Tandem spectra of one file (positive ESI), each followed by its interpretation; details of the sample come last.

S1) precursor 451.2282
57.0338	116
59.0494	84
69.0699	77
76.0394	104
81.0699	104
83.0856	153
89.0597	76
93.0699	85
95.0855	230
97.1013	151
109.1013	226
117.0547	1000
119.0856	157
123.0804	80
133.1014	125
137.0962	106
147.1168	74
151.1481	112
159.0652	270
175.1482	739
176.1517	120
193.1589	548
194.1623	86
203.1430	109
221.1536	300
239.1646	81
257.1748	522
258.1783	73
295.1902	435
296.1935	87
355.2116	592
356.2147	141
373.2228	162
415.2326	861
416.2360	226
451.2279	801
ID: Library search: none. Formula: undetermined. Fragments with one fitting formula: 159.0652 C7H11O4+, 151.1481 C11H19+, 147.1168 C11H15+, 137.0962 C9H13O+, 133.1014 C10H13+, 123.0804 C8H11O+, 119.0856 C9H11+, 117.0547 C5H9O3+, 109.1013 C8H13+, 97.1013 C7H13+, 95.0855 C7H11+, 93.0699 C7H9+, 89.0597 C4H9O2+, 83.0856 C6H11+, 81.0699 C6H9+, 76.0394 C2H6NO2+, 69.0699 C5H9+, 59.0494 C3H7O+, 57.0338 C3H5O+. RT = 349 s

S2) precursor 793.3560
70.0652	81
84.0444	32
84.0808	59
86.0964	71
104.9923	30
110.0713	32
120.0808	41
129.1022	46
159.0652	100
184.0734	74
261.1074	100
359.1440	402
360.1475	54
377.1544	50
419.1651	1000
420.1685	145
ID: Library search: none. Formula: undetermined. Fragments with one fitting formula: 159.0652 C7H11O4+, 86.0964 C5H12N+, 84.0808 C5H10N+, 70.0652 C4H8N+. RT = 351 s

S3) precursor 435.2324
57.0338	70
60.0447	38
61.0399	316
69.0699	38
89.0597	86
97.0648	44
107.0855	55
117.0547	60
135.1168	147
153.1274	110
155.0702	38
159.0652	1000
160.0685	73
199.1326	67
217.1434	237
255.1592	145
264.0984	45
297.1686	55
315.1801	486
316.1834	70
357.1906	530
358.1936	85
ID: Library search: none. Formula candidates: C19H35N2O9+ 0.11. Fragments with one fitting formula: 159.0652 C7H11O4+, 153.1274 C10H17O+, 135.1168 C10H15+, 117.0547 C5H9O3+, 107.0855 C8H11+, 89.0597 C4H9O2+, 57.0338 C3H5O+. RT = 352 s

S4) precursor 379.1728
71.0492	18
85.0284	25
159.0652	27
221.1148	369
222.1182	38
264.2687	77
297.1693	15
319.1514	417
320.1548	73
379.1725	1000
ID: Ion formula probably C18H28NaO7+. RT = 353 s.
Peak assignments: 71.0492 C4H7O+ | 85.0284 C4H5O2+ | 159.0652 C7H11O4+ | 221.1148 C11H18NaO3+ | 319.1514 C16H24NaO5+ | 379.1725 C18H28NaO7+ precursor

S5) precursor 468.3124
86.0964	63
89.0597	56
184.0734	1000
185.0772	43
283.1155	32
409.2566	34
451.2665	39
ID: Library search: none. Formula: undetermined. Fragments with one fitting formula: 89.0597 C4H9O2+, 86.0964 C5H12N+. RT = 354 s

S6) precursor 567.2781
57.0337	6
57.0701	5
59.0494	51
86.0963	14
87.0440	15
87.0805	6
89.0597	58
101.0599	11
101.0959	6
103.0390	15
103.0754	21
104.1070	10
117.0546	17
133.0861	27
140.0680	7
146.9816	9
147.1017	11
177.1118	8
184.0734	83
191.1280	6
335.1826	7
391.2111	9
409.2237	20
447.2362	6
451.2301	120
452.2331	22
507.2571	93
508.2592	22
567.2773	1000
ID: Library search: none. Formula: undetermined. Neutral losses: C2H4O2 to 507.2571. Fragments with one fitting formula: 147.1017 C7H15O3+, 133.0861 C6H13O3+, 117.0546 C5H9O3+, 104.1070 C5H14NO+, 103.0754 C5H11O2+, 103.0390 C4H7O3+, 101.0599 C5H9O2+, 89.0597 C4H9O2+, 87.0440 C4H7O2+, 86.0963 C5H12N+, 59.0494 C3H7O+, 57.0337 C3H5O+. Often a marker: 133.0861 (polyethylene glycol unit), 89.0597 (polyethylene glycol unit); isomers are possible. RT = 355 s

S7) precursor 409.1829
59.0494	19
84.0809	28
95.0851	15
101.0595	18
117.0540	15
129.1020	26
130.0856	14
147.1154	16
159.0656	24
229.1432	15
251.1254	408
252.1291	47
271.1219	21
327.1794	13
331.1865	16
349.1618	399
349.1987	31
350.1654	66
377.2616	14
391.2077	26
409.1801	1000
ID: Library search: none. Formula: undetermined. Neutral losses: C2H4O2 to 349.1618. Fragments with one fitting formula: 129.1020 C6H13N2O+, 84.0809 C5H10N+. RT = 356 s

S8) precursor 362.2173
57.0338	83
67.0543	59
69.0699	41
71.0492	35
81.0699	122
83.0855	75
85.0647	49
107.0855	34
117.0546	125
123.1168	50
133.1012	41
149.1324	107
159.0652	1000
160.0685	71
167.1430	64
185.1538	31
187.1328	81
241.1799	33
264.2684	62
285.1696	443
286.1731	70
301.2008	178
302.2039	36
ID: Ion formula probably C17H32NO7+. RT = 359 s.
Peak assignments: 57.0338 C3H5O+ | 67.0543 C5H7+ | 69.0699 C5H9+ | 81.0699 C6H9+ | 83.0855 C6H11+ | 85.0647 C5H9O+ | 117.0546 C5H9O3+ | 123.1168 C9H15+ | 133.1012 C10H13+ | 149.1324 C11H17+ | 159.0652 C7H11O4+ | 167.1430 C11H19O+ | 187.1328 C10H19O3+ | 285.1696 C15H25O5+ | 301.2008 C16H29O5+

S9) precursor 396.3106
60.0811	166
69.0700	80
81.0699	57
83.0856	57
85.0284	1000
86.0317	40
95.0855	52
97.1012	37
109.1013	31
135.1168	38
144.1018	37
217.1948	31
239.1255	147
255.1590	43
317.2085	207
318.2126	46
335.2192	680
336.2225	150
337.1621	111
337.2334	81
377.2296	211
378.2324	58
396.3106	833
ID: Ion formula probably C23H42NO4+. RT = 360 s

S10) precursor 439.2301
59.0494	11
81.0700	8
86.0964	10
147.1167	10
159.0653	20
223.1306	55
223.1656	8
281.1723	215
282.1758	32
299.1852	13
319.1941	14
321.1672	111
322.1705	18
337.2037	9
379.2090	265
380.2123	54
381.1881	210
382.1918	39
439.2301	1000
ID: Ion formula probably C21H36NaO8+. RT = 361 s.
Peak assignments: 59.0494 C3H7O+ | 159.0653 C7H11O4+ | 223.1306 C11H20NaO3+ | 281.1723 C14H26NaO4+ | 299.1852 C16H27O5+ | 321.1672 C16H26NaO5+ | 379.2090 C19H32NaO6+ | 381.1881 C18H30NaO7+ | 439.2301 C21H36NaO8+ precursor

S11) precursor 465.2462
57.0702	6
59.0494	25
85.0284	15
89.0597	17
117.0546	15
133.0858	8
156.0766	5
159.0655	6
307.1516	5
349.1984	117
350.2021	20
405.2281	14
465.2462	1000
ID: Ion formula probably C23H38NaO8+. RT = 362 s.
Peak assignments: 57.0702 C4H9+ | 59.0494 C3H7O+ | 85.0284 C4H5O2+ | 89.0597 C4H9O2+ | 117.0546 C5H9O3+ | 133.0858 C6H13O3+ | 159.0655 C7H11O4+ | 307.1516 C15H24NaO5+ | 349.1984 C18H30NaO5+ | 405.2281 C23H33O6+ | 465.2462 C23H38NaO8+ precursor
Structure candidates for C23H38O8 [M+Na]+, most likely first: CCCCCC(O)C=CC1C(O)CC(O)C1CC=CCC(=O)OC(CO)COC(C)=O, p=7% | CCCCCC(O)C=CC1C(O)CC(O)C1CC=CCC(=O)OCC(CO)OC(C)=O, p=3% | none of these, p=90%

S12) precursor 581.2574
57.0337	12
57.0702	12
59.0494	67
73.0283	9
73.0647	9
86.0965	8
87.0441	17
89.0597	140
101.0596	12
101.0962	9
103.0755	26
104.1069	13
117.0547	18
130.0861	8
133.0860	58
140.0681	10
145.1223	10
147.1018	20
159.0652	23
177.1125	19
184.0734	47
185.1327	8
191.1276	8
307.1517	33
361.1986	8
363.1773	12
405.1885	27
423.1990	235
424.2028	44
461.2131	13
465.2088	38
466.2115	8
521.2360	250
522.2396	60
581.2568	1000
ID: Ion formula probably C27H42NaO12+. RT = 363 s.
Peak assignments: 57.0337 C3H5O+ | 57.0702 C4H9+ | 59.0494 C3H7O+ | 87.0441 C4H7O2+ | 89.0597 C4H9O2+ | 101.0596 C5H9O2+ | 103.0755 C5H11O2+ | 117.0547 C5H9O3+ | 133.0860 C6H13O3+ | 145.1223 C8H17O2+ | 147.1018 C7H15O3+ | 159.0652 C7H11O4+ | 177.1125 C8H17O4+ | 184.0734 C9H12O4+• | 307.1517 C15H24NaO5+ | 363.1773 C18H28NaO6+ | 405.1885 C20H30NaO7+ | 423.1990 C20H32NaO8+ | 461.2131 C23H34NaO8+ | 465.2088 C22H34NaO9+ | 521.2360 C25H38NaO10+ | 581.2568 C27H42NaO12+ precursor

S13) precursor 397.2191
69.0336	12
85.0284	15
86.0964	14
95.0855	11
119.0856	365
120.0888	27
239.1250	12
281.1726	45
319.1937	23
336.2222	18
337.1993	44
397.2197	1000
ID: Ion formula probably C19H34NaO7+. RT = 365 s.
Peak assignments: 85.0284 C4H5O2+ | 119.0856 C9H11+ | 281.1726 C14H26NaO4+ | 337.1993 C17H30NaO5+ | 397.2197 C19H34NaO7+ precursor

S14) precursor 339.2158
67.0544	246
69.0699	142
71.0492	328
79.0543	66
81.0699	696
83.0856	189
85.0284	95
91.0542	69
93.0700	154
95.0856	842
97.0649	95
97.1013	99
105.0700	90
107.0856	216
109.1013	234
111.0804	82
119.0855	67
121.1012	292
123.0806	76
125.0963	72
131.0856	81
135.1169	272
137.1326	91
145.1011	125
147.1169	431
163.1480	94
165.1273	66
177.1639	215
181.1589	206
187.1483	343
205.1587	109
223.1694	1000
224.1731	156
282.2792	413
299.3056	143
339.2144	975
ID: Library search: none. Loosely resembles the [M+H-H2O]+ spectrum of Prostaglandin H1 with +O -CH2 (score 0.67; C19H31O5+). Formula candidates: C19H31O5+ 0.37. Neutral losses: C6H10O5 to 177.1639. Fragments with one fitting formula: 165.1273 C11H17O+, 163.1480 C12H19+, 147.1169 C11H15+, 145.1011 C11H13+, 137.1326 C10H17+, 135.1169 C10H15+, 131.0856 C10H11+, 125.0963 C8H13O+, 123.0806 C8H11O+, 121.1012 C9H13+, 119.0855 C9H11+, 111.0804 C7H11O+, 109.1013 C8H13+, 107.0856 C8H11+, 105.0700 C8H9+, 97.1013 C7H13+, 97.0649 C6H9O+, 95.0856 C7H11+, 93.0700 C7H9+, 91.0542 C7H7+, 85.0284 C4H5O2+, 83.0856 C6H11+, 81.0699 C6H9+, 79.0543 C6H7+, 71.0492 C4H7O+, 69.0699 C5H9+, 67.0544 C5H7+. RT = 368 s

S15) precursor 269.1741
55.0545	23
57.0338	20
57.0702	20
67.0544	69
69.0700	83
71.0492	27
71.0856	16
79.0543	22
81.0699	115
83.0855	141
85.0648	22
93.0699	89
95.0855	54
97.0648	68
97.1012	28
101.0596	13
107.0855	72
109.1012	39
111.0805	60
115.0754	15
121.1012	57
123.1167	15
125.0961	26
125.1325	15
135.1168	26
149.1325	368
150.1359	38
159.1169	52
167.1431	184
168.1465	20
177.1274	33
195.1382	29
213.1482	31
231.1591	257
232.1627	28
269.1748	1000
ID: Tentatively the lipid MG 12:1;O2 (C15H28O6, [M+H-2H2O]+). RT = 371 s.
Peak assignments: 55.0545 C4H7+ | 57.0338 C3H5O+ | 57.0702 C4H9+ | 67.0544 C5H7+ | 69.0700 C5H9+ | 71.0492 C4H7O+ | 71.0856 C5H11+ | 79.0543 C6H7+ | 81.0699 C6H9+ | 83.0855 C6H11+ | 85.0648 C5H9O+ | 93.0699 C7H9+ | 95.0855 C7H11+ | 97.0648 C6H9O+ | 97.1012 C7H13+ | 107.0855 C8H11+ | 109.1012 C8H13+ | 111.0805 C7H11O+ | 121.1012 C9H13+ | 123.1167 C9H15+ | 125.0961 C8H13O+ | 125.1325 C9H17+ | 135.1168 C10H15+ | 149.1325 C11H17+ | 159.1169 C12H15+ | 167.1431 C11H19O+ | 177.1274 C12H17O+ | 195.1382 C12H19O2+ | 213.1482 C12H21O3+ | 231.1591 C12H23O4+ | 269.1748 C15H25O4+ precursor

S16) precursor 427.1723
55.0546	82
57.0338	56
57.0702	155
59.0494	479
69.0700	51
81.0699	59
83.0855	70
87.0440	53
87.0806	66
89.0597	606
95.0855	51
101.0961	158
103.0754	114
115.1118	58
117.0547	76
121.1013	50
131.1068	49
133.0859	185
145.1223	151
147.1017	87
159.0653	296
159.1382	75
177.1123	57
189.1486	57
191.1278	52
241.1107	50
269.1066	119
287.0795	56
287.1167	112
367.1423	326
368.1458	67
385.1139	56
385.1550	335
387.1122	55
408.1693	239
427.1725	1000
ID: Ion formula probably C19H32KO8+. RT = 371 s.
Peak assignments: 55.0546 C4H7+ | 57.0338 C3H5O+ | 57.0702 C4H9+ | 59.0494 C3H7O+ | 69.0700 C5H9+ | 81.0699 C6H9+ | 83.0855 C6H11+ | 87.0440 C4H7O2+ | 87.0806 C5H11O+ | 89.0597 C4H9O2+ | 95.0855 C7H11+ | 101.0961 C6H13O+ | 103.0754 C5H11O2+ | 115.1118 C7H15O+ | 117.0547 C5H9O3+ | 121.1013 C9H13+ | 131.1068 C7H15O2+ | 133.0859 C6H13O3+ | 145.1223 C8H17O2+ | 147.1017 C7H15O3+ | 159.0653 C7H11O4+ | 159.1382 C9H19O2+ | 177.1123 C8H17O4+ | 189.1486 C10H21O3+ | 191.1278 C9H19O4+ | 427.1725 C19H32KO8+ precursor

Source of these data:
Organism or sample type: Baboon
MS platform: Q Exactive
Study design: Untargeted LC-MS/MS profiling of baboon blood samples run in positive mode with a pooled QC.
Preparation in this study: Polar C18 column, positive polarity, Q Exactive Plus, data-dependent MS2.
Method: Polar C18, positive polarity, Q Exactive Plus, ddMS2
Material: blood
Dataset: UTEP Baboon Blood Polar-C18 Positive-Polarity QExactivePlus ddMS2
